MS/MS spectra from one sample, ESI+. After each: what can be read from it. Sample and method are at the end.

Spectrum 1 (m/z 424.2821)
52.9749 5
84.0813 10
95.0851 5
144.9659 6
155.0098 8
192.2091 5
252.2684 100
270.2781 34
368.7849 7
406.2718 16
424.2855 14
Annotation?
Ion C20H43NO6P+, likely [M+H]+ of C20H42NO6P; structure open. Likely class: Glycerophospholipids. RT 362 s.
Annotated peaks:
- m/z 84.0813 C5H10N+
- m/z 95.0851 C7H11+
- m/z 155.0098 C3H8O5P+
- m/z 252.2684 C17H34N+
- m/z 270.2781 C17H36NO+
- m/z 406.2718 C20H41NO5P+ (loss of H2O)
- m/z 424.2855 precursor

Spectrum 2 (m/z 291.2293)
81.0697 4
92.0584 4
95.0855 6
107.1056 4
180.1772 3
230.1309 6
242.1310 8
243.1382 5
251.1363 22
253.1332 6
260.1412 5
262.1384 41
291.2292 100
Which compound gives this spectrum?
Composition C17H32NaO2+; not identified further. This ion alone may not settle the call. RT 360 s.

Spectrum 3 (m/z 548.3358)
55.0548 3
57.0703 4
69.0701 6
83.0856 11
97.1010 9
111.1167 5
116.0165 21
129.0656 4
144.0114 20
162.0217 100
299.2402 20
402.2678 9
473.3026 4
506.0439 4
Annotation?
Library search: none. Formula candidates: C26H50N3O7S+ (84% of fragment height). Low-mass fragments fit 111.1167 C8H15+, 97.1010 C7H13+, 83.0856 C6H11+, 69.0701 C5H9+. RT 341 s.

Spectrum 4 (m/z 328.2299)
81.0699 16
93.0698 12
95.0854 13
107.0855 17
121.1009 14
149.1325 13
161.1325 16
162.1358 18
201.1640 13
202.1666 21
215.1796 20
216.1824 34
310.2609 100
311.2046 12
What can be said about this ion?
Tentative composition C18H34NO2S+. A better scan would help confirm this. RT 327 s.

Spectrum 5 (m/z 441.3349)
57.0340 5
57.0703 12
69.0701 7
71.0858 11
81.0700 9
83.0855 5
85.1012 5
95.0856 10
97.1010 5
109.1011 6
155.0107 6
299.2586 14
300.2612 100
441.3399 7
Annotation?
Tentative composition C29H45O3+. A better scan would help confirm this. Some main peaks are unassigned, so the spectrum may be mixed. RT 342 s.

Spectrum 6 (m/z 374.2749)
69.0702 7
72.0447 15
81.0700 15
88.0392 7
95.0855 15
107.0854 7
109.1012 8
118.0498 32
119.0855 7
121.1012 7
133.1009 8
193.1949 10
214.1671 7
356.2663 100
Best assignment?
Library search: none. Formula: undetermined. Low-mass fragments fit 133.1009 C10H13+, 121.1012 C9H13+, 119.0855 C9H11+, 118.0498 C4H8NO3+, 109.1012 C8H13+, 107.0854 C8H11+, 95.0855 C7H11+, 88.0392 C3H6NO2+, 81.0700 C6H9+, 72.0447 C3H6NO+, 69.0702 C5H9+. RT 333 s.

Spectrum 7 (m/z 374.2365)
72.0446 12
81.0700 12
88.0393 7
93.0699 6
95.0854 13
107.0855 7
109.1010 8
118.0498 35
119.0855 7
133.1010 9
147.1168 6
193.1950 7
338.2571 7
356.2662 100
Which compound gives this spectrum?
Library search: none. Formula: undetermined. Low-mass fragments fit 147.1168 C11H15+, 133.1010 C10H13+, 119.0855 C9H11+, 118.0498 C4H8NO3+, 109.1010 C8H13+, 107.0855 C8H11+, 95.0854 C7H11+, 93.0699 C7H9+, 88.0393 C3H6NO2+, 81.0700 C6H9+, 72.0446 C3H6NO+. RT 334 s.

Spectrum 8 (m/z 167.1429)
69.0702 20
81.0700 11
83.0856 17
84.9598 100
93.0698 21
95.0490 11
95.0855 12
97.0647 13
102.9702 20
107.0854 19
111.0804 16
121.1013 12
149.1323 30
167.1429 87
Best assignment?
Composition C11H19O+; not identified further. RT 343 s.
Annotated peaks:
- m/z 69.0702 C5H9+ (loss of C6H10O)
- m/z 81.0700 C6H9+ (loss of C5H10O)
- m/z 83.0856 C6H11+ (loss of C5H8O)
- m/z 93.0698 C7H9+ (loss of C4H10O)
- m/z 95.0490 C6H7O+ (loss of C5H12)
- m/z 95.0855 C7H11+ (loss of C4H8O)
- m/z 97.0647 C6H9O+ (loss of C5H10)
- m/z 107.0854 C8H11+ (loss of C3H8O)
- m/z 111.0804 C7H11O+ (loss of C4H8)
- m/z 121.1013 C9H13+ (loss of C2H6O)
- m/z 149.1323 C11H17+ (loss of H2O)
- m/z 167.1429 precursor

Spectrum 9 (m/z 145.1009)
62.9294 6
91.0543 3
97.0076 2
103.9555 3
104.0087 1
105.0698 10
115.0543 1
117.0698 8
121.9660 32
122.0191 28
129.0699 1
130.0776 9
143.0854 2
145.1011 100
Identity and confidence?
Composition C11H13+; not identified further. A better scan would help confirm this. RT 326 s.

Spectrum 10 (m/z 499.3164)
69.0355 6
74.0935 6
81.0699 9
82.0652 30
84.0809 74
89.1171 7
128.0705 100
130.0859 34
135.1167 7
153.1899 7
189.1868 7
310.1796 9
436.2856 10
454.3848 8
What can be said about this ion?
Tentative composition C29H43N2O5+. RT 319 s.
Annotated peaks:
- m/z 81.0699 C6H9+
- m/z 82.0652 C5H8N+
- m/z 84.0809 C5H10N+
- m/z 128.0705 C6H10NO2+
- m/z 130.0859 C6H12NO2+
- m/z 135.1167 C10H15+
- m/z 310.1796 C20H24NO2+
- m/z 436.2856 C28H38NO3+ (loss of CH5NO2)

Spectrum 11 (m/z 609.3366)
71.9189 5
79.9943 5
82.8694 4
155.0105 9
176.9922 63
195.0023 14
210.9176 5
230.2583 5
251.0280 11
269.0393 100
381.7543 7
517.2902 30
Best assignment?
Tentative composition C27H55NaO11P+. RT 366 s.
Annotated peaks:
- m/z 176.9922 C3H7NaO5P+
- m/z 195.0023 C3H9NaO6P+
- m/z 517.2902 C24H47NaO8P+ (loss of C3H8O3)
Ranked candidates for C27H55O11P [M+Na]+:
- CCCCCCCCCCCCCCCCCC(=O)OCC(O)COP(=O)(OCC(O)CO)OCC(O)CO (in silico) 15%
- none of these 85%

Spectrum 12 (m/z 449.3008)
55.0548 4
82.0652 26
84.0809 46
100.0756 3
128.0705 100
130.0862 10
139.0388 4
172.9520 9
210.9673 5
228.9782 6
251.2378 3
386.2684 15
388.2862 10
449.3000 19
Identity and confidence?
Tentative composition C25H41N2O5+. RT 365 s.
Annotated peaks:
- m/z 55.0548 C4H7+
- m/z 82.0652 C5H8N+
- m/z 84.0809 C5H10N+
- m/z 128.0705 C6H10NO2+
- m/z 130.0862 C6H12NO2+
- m/z 386.2684 C24H36NO3+ (loss of CH5NO2)
- m/z 449.3000 precursor

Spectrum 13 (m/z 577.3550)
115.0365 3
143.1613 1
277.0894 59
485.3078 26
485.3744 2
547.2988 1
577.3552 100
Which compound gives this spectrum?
Tentative composition C40H46N2Na+. This ion alone may not settle the call. RT 344 s.
Annotated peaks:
- m/z 277.0894 C21H11N+•
- m/z 485.3078 C36H39N+•
- m/z 577.3552 precursor

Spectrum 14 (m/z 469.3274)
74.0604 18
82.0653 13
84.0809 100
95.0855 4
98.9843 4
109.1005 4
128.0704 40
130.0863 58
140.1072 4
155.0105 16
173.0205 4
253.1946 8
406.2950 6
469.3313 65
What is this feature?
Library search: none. Formula candidates: C25H45N2O6+ (67% of fragment height). Under C25H45N2O6+: peaks explained: 406.2950 C24H40NO4+, 253.1946 C19H25+, 130.0863 C6H12NO2+, 128.0704 C6H10NO2+, 84.0809 C5H10N+, 82.0653 C5H8N+, 74.0604 C3H8NO+. RT 318 s.

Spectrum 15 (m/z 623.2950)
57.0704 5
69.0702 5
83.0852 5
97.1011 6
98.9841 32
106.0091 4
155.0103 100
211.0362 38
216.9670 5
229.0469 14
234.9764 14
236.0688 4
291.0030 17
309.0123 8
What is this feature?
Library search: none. Formula: undetermined. Low-mass fragments fit 97.1011 C7H13+, 57.0704 C4H9+. RT 364 s.

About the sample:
Source given for the study: environmental samples
Instrument: Q Exactive
Study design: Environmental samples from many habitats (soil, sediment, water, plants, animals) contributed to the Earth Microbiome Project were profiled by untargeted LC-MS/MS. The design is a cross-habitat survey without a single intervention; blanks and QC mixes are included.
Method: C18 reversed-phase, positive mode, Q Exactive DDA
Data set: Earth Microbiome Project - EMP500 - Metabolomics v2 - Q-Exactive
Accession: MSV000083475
